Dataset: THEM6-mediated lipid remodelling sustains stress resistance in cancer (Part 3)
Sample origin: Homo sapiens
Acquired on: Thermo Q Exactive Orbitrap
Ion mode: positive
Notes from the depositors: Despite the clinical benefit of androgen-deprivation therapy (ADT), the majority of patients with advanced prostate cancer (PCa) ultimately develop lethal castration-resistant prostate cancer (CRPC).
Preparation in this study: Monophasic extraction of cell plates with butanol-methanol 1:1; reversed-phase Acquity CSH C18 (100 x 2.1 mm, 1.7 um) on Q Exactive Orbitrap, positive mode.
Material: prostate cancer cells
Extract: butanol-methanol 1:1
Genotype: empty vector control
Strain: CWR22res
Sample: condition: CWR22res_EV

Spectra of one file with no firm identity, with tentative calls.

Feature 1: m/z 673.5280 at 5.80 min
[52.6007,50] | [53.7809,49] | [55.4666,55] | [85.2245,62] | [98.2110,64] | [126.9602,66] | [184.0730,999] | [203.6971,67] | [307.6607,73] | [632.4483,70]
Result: Likely the lipid SM 32:2;O2 (C37H73N2O6P, [M+H]+).
Assigned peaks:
  184.0730 C5H15NO4P+

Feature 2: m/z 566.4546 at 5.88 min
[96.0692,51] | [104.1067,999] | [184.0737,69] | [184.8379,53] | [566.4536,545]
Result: Likely the lipid LPC O-22:0 (C30H64NO6P, [M+H]+).
Assigned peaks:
  104.1067 C5H14NO+
  184.0737 C5H15NO4P+
  566.4536 C30H65NO6P+ precursor

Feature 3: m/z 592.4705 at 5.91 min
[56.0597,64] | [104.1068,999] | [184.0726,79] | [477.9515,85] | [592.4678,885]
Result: Likely the lipid LPC O-24:1 (C32H66NO6P, [M+H]+).
Assigned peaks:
  104.1068 C5H14NO+
  184.0726 C5H15NO4P+
  592.4678 C32H67NO6P+ precursor

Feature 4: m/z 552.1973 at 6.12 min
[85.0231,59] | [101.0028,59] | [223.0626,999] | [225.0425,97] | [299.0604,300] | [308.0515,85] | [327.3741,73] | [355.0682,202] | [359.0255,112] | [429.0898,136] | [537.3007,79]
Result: Reads as siloxane background ion.

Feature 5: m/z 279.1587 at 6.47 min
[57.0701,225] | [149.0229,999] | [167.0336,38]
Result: Tentatively Dibutyl phthalate, CCCCOC(=O)c1ccccc1C(=O)OCCCC or a related isomer (C16H22O4, [M+H]+). Likely class: Benzene and substituted derivatives.
Ranked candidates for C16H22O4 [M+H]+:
  Dibutyl phthalate, CCCCOC(=O)c1ccccc1C(=O)OCCCC, p=55%
  Diisobutyl phthalate, CC(C)COC(=O)c1ccccc1C(=O)OCC(C)C, p=11%
  something else, p=34%
Assigned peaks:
  57.0701 C4H9+
  149.0229 C8H5O3+

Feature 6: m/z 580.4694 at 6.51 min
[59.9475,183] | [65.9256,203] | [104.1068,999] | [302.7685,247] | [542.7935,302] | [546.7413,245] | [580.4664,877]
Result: Tentatively the lipid LPC O-23:0 (C31H66NO6P, [M+H]+).

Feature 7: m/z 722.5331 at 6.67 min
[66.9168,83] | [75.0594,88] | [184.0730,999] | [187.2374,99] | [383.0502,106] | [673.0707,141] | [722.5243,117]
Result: Best ion formula, uncertain: C38H77NO9P+.
Assigned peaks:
  184.0730 C5H15NO4P+
  722.5243 C38H77NO9P+ precursor

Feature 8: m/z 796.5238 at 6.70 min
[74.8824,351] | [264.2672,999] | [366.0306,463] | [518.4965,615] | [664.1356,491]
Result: Likely the lipid SHexCer 34:1;O3 (C40H77NO12S, [M+H]+).
